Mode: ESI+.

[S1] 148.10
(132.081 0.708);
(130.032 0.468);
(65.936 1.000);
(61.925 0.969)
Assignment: Likely inorganic or metal-containing ion. A better scan would help confirm this. Observed at 11.5 min.

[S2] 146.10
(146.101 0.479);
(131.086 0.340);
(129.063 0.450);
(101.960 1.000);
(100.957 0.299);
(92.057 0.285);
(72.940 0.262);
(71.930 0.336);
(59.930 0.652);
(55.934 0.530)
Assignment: Likely inorganic or metal-containing ion. Observed at 11.5 min.

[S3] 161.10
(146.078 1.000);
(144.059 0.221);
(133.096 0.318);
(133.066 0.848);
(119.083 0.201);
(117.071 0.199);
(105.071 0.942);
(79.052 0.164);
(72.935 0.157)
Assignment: Likely inorganic or metal-containing ion. A better scan would help confirm this. Observed at 11.5 min.

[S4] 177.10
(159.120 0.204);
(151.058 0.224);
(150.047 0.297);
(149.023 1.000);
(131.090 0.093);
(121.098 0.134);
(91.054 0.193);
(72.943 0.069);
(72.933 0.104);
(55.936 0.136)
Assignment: Likely inorganic or metal-containing ion. A better scan would help confirm this. Observed at 11.5 min.

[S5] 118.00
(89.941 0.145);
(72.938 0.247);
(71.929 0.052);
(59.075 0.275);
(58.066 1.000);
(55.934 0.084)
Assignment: Likely inorganic or metal-containing ion. A better scan would help confirm this. Observed at 11.5 min.

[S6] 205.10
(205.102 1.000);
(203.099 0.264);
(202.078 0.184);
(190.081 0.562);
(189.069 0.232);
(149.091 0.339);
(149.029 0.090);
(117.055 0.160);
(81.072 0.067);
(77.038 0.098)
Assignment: Likely inorganic or metal-containing ion. A better scan would help confirm this. Observed at 11.5 min.

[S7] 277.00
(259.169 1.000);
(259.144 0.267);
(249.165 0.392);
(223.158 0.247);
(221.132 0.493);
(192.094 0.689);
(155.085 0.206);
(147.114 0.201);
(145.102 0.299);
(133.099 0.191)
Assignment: Likely inorganic or metal-containing ion. A better scan would help confirm this. Observed at 11.5 min.

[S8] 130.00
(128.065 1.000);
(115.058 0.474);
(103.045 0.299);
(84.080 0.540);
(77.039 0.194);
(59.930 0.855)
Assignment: Likely inorganic or metal-containing ion. A better scan would help confirm this. Observed at 11.5 min.

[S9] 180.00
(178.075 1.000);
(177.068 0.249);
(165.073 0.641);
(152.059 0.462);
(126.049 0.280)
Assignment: Likely inorganic or metal-containing ion. A better scan would help confirm this. Observed at 11.5 min.

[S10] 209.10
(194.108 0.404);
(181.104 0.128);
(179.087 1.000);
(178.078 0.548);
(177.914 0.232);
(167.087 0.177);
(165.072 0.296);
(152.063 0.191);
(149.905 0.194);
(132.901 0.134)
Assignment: Likely inorganic or metal-containing ion. A better scan would help confirm this. Observed at 11.5 min.

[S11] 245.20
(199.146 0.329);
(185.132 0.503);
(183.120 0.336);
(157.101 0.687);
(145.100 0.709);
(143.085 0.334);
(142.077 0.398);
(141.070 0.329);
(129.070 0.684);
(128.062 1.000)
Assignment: Likely inorganic or metal-containing ion. A better scan would help confirm this. Observed at 11.5 min.

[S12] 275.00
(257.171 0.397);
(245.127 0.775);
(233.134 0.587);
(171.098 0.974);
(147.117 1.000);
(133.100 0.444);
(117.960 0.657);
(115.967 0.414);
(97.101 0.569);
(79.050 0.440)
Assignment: No annotation. Observed at 11.5 min.

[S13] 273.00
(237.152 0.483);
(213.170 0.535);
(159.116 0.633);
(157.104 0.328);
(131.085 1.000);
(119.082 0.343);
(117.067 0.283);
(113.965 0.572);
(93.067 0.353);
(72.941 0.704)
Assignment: Not annotated. Observed at 11.5 min.

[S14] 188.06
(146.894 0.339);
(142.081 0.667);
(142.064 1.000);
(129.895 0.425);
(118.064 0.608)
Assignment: Likely inorganic or metal-containing ion. A better scan would help confirm this. Observed at 11.5 min.

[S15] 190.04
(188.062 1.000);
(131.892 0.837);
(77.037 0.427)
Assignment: Likely inorganic or metal-containing ion. A better scan would help confirm this. Observed at 11.5 min.

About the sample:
Source: Mus musculus
Acquired on: ABI Sciex 5600 TripleTOF
Study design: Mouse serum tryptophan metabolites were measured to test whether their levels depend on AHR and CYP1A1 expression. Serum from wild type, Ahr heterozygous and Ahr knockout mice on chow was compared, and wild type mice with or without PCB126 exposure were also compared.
Genotype: Ahr knockout (Ahr-/-)
Treatment: none (chow diet)
Material: serum
Sample: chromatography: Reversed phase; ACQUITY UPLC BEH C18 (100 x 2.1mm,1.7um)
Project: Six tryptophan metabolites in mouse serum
